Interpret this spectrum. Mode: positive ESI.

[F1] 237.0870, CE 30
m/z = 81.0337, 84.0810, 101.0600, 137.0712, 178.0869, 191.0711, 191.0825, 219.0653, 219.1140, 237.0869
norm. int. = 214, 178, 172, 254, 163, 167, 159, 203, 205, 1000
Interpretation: Losses from the precursor: CH2O2 to 191.0825. Fragments with one fitting formula: 101.0600 C5H9O2+, 84.0810 C5H10N+, 81.0337 C5H5O+.

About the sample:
Mass spectrometer: Thermo Orbitrap Exploris 480
This injection: clinical group: healthy control; material: feces; extract: 50% methanol, C18 solid phase extraction; chromatography: Reversed phase; CORTECS UPLC T3 (50 x 2.1mm, 1.6um); condition: Control; sample source: Fecal sample
Title: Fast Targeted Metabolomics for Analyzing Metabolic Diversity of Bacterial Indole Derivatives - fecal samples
